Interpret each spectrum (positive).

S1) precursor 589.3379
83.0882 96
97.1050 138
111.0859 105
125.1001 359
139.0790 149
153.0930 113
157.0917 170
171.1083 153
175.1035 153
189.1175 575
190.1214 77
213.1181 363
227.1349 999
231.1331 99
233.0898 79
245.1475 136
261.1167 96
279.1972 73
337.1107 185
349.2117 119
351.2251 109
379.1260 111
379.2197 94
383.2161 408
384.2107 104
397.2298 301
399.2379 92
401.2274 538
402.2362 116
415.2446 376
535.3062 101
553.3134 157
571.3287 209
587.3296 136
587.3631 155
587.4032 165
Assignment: Mass differences fit H2O to 571.3287, 2 H2O to 553.3134, 3 H2O to 535.3062. RT = 5.6 min

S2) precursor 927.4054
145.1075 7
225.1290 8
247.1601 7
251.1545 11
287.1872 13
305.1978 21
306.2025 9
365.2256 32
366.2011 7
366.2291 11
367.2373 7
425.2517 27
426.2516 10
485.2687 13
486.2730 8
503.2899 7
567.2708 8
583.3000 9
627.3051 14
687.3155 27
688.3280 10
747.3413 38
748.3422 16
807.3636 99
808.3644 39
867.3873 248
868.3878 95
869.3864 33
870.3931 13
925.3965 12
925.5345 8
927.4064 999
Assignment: Mass differences fit C2H4O2 to 867.3873, C6H12O6 to 747.3413. RT = 5.9 min

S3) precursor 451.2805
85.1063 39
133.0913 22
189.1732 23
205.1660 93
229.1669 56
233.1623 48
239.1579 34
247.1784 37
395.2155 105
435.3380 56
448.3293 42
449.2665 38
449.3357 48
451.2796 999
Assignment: Composition C27H40NaO4+; not identified further. Another ion of the same compound would help confirm this. RT = 7.8 min

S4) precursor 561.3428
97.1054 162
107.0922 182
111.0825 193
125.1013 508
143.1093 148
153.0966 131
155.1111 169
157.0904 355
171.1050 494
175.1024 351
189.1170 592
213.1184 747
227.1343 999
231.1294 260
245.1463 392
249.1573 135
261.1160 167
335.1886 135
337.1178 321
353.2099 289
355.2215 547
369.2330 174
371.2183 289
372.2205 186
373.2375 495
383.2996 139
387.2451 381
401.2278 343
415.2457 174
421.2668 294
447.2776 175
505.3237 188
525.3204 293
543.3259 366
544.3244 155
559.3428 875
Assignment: Mass differences fit 2 H2O to 525.3204. Small ions: 111.0825 C7H11O+. RT = 5.5 min

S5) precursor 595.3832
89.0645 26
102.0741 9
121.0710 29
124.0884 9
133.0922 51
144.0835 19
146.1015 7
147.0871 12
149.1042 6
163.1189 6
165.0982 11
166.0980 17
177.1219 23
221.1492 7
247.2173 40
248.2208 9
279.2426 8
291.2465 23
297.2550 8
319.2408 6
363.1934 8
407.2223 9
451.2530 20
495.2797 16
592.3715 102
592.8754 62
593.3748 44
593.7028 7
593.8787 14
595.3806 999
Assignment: Tentative composition C31H56NaO9+. This scan alone may not settle the call. RT = 7.0 min

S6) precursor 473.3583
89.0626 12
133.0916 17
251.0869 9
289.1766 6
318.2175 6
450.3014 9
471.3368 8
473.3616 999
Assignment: Tentative composition C30H49O4+. This scan alone may not settle the call. RT = 7.3 min

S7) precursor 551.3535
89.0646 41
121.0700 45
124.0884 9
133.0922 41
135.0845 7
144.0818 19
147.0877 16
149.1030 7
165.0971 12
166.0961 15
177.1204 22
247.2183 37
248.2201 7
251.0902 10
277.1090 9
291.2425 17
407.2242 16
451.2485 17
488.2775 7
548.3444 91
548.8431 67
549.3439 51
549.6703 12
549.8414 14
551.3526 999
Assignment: Tentative composition C29H52NaO8+. Another ion of the same compound would help confirm this. RT = 7.0 min

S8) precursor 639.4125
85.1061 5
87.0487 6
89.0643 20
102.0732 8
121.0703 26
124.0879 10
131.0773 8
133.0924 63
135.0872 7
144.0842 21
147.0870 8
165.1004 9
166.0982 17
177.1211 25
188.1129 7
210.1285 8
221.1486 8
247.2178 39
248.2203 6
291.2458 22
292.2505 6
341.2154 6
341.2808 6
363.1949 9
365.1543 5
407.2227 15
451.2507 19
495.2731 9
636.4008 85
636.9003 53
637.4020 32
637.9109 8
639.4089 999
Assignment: Tentative composition C33H60NaO10+. This scan alone may not settle the call. RT = 7.0 min

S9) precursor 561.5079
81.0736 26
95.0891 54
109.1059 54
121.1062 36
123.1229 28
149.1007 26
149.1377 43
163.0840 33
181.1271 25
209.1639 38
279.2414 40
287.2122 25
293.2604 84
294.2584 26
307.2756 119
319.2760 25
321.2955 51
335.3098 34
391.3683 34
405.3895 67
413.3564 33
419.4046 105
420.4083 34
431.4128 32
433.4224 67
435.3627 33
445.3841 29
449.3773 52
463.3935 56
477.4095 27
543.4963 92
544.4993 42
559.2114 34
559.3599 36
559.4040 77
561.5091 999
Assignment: Ranked ion formulas (unconfirmed): C34H65N4O2+ (score 0.11, explains 49%). Mass differences fit H2O to 543.4963. RT = 6.8 min

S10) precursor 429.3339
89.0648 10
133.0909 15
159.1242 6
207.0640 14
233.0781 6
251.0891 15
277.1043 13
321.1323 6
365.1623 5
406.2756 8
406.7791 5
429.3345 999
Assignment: Tentative composition C23H45N2O5+. Another ion of the same compound would help confirm this. RT = 7.4 min

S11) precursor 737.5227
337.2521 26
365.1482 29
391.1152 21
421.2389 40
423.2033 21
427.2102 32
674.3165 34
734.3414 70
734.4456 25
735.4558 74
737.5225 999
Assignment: Tentative composition C42H73O10+. Another ion of the same compound would help confirm this. RT = 6.3 min

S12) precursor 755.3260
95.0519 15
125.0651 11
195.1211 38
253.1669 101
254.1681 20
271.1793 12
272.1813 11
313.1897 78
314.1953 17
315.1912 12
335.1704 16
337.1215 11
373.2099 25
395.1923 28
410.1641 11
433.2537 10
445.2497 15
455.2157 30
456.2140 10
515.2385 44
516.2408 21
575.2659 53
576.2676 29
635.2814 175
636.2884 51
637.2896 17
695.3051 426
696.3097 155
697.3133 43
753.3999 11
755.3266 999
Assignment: Mass differences fit C2H4O2 to 695.3051, C6H12O6 to 575.2659. RT = 5.5 min

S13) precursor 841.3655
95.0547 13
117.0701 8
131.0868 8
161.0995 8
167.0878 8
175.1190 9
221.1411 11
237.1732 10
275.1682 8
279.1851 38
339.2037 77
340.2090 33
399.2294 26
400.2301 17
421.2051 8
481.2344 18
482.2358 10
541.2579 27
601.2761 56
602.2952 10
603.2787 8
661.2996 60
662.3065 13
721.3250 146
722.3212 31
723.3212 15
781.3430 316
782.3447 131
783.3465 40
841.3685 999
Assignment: Mass differences fit C2H4O2 to 781.3430, C6H12O6 to 661.2996. RT = 5.7 min

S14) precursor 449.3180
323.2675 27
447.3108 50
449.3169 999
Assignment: Tentative composition C29H46KO+. Another ion of the same compound would help confirm this. RT = 8.0 min

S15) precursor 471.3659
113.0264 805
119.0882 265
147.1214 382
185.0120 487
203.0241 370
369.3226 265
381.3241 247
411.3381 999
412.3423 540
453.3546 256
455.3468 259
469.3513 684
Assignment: Tentative composition C27H51O6+. This scan alone may not settle the call. RT = 8.0 min

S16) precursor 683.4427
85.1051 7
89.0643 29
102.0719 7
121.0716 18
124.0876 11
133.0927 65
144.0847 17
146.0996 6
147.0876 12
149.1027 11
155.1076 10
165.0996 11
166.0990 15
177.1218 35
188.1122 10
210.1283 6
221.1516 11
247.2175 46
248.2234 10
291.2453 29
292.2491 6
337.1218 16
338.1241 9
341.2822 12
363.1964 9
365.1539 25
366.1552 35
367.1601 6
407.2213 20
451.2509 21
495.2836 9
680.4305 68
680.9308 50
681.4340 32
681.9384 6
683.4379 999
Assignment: Tentative composition C35H64NaO11+. This scan alone may not settle the call. RT = 7.0 min

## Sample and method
Species: Homo sapiens
MS platform: maXis
Preparation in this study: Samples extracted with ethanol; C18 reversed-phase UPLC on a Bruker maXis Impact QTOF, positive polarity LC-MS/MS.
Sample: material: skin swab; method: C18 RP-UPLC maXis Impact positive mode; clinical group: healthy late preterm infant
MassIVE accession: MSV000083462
